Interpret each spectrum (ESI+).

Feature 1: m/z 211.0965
71.0496 4 C4H7O+
77.9502 3
91.0546 7 C7H7+
95.0857 4 C7H11+
105.0337 44 C7H5O+
116.1494 4
117.0250 3
123.0804 25 C8H11O+ loss of C3H4O3
128.0193 3
149.0595 100 C9H9O2+ loss of C2H6O2
151.0750 13 C9H11O2+ loss of C2H4O2
151.0816 3
151.1115 8
153.0907 16 C9H13O2+ loss of C2H2O2
165.1269 4
169.0859 3
193.1216 7
-> [M+H]+ of C11H14O4; a weak lead is 2-(2-Hydroxyethoxy)ethyl benzoate, O=C(OCCOCCO)c1ccccc1 or something close to it. Confidence 0.51. The spectrum may be mixed. Retention 24.6 min. Energy setting: 30.
Possible structures for C11H14O4 [M+H]+ (probability): 0.50 2-(2-Hydroxyethoxy)ethyl benzoate, O=C(OCCOCCO)c1ccccc1; 0.50 not listed

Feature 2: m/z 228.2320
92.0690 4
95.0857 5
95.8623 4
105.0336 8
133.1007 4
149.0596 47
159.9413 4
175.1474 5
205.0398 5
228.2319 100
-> Tentative composition C14H30NO+. This spectrum alone may not be enough to confirm it. Retention 24.6 min. Energy setting: 30.

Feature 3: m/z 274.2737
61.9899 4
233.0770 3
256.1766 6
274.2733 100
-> Tentative composition C16H36NO2+. A better scan would help confirm this. Retention 24.6 min. Energy setting: 30.

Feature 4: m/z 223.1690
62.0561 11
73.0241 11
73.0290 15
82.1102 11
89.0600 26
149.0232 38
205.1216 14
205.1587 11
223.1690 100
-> Tentative composition C14H23O2+. This spectrum alone may not be enough to confirm it. The spectrum may be mixed. Retention 24.7 min. Energy setting: 30.

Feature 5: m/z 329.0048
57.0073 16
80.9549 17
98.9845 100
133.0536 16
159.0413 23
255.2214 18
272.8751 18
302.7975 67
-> Reads as inorganic or metal-containing ion. Confidence 0.65. Retention 24.7 min. Energy setting: 30.

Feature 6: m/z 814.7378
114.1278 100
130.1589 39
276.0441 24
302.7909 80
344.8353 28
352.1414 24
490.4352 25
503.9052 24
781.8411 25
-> No annotation. Retention 24.7 min. Energy setting: 30.

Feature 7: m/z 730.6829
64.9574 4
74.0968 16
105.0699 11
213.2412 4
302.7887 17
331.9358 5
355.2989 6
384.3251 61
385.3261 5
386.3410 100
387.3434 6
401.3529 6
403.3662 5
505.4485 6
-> Ranked ion formulas (unconfirmed): C44H93NO4P+ (55% of fragment height). Top candidate: [M+H]+ of C44H92NO4P. Under C44H93NO4P+: fragment formulas: 105.0699 C8H9+, 74.0968 C4H12N+. Retention 24.7 min. Energy setting: 30.

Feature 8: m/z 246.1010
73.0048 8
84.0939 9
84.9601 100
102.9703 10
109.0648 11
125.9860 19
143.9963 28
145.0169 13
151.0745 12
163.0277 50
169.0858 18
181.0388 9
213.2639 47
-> Reads as calcium adduct ion (CaC9H20NO4+). Confidence 0.51. Retention 24.7 min. Energy setting: 30.

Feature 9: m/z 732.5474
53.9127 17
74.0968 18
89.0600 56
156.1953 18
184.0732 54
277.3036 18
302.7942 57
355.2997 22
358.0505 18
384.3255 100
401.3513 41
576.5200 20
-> No annotation. The spectrum may be mixed. Retention 24.7 min. Energy setting: 30.

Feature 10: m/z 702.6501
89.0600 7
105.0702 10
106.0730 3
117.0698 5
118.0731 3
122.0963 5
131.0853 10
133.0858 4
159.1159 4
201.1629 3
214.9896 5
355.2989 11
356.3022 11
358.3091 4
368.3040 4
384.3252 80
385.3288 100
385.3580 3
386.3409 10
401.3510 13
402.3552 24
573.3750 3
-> No annotation. The spectrum may be mixed. Retention 24.7 min. Energy setting: 30.

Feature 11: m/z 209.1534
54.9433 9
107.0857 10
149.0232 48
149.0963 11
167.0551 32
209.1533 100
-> No confident match or formula. Retention 24.7 min. Energy setting: 30.

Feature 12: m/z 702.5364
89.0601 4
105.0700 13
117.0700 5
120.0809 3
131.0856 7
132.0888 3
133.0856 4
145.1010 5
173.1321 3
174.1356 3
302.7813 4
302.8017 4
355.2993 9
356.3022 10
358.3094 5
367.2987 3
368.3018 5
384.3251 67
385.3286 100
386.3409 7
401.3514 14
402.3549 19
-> Unknown. The spectrum may be mixed. Retention 24.7 min. Energy setting: 30.

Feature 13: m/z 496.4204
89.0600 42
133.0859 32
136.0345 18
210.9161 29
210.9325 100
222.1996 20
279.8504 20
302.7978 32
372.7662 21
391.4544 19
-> No annotation. Retention 24.7 min. Energy setting: 30.

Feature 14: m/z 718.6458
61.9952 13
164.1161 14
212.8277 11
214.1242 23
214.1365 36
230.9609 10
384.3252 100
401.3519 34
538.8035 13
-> Ranked ion formulas (unconfirmed): C42H89NO5P+ (50% of fragment height). Retention 24.7 min. Energy setting: 30.

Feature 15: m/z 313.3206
83.0860 13 C6H11+
91.0546 100 C7H7+
130.1584 9 C8H20N+
142.1587 66 C9H20N+
143.9501 9
149.0231 42
159.9624 10
159.9694 12
172.1692 83 C10H22NO+
182.2300 12
224.0847 9
302.7853 29
302.8037 15
313.3204 71 C19H41N2O+ precursor
-> C19H41N2O+; most likely C19H40N2O as [M+H]+. No structure assigned. Confidence 0.84. The spectrum may be mixed. Retention 24.7 min. Energy setting: 30.

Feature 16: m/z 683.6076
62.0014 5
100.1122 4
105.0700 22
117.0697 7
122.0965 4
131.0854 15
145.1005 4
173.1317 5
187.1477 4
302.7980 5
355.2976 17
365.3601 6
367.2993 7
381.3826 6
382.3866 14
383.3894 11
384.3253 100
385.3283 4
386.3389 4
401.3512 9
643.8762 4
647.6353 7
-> Ranked ion formulas (unconfirmed): C42H84O4P+ (43% of fragment height). Retention 24.7 min. Energy setting: 30.

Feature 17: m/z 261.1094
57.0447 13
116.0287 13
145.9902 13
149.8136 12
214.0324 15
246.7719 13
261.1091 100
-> Ion formula C13H18NaO4+; adduct and structure open. This ion alone may not settle the call. Retention 24.7 min. Energy setting: 30.

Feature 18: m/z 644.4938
59.0304 16
62.0090 21
89.0601 41 C4H9O2+
133.0857 39 C6H13O3+
154.1575 16
178.0406 20
188.0676 16
213.1523 100 C15H19N+•
302.7921 21
489.7806 19
-> Tentative composition C32H70NO11+. Confidence 0.55. Retention 24.7 min. Energy setting: 30.

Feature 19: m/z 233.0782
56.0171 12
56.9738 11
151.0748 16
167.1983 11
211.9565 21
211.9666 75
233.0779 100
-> Ion formula C11H14NaO4+; adduct and structure open. This ion alone may not settle the call. Retention 24.7 min. Energy setting: 30.

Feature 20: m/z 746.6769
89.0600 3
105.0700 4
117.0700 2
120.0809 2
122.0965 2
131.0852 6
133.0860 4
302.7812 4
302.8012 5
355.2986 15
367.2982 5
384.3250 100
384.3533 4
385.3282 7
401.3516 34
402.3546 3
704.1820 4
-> Ranked ion formulas (unconfirmed): C44H93NO5P+ (62% of fragment height). Retention 24.7 min. Energy setting: 30.

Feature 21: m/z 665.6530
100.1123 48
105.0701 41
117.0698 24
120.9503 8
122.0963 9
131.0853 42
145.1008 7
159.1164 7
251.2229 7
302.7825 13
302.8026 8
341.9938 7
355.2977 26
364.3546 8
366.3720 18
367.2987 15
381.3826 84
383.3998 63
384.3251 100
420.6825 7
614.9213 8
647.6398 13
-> Tentative composition C42H85N2O3+. The spectrum may be mixed. Retention 24.8 min. Energy setting: 30.

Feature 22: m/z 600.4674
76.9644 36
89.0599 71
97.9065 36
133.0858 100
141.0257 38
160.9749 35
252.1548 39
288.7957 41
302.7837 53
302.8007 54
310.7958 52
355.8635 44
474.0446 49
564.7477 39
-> Polidocanol, CCCCCCCCCCCCOCCOCCOCCOCCOCCOCCOCCOCCOCCO or a close isomer (C30H62O10, [M+NH4]+). Much of the strong signal is not assigned to this ion. Retention 24.8 min. Energy setting: 30.

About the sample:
Instrument: Thermo Q Exactive HF-X Orbitrap
Preparation in this study: Cells treated 24 h, MTBE/methanol lipid extraction with SPLASH LIPIDOMIX internal standard; reversed phase C30 LC, Q Exactive HF-X, polarity switching, MS 200-1400 m/z.
Sample metadata: run type: pooled QC; method: data-dependent MS2, positive mode; chromatography: Reversed phase; Thermo Accucore C30 (150 x 2.1mm,2.6um); material: Hep3B Cells
Data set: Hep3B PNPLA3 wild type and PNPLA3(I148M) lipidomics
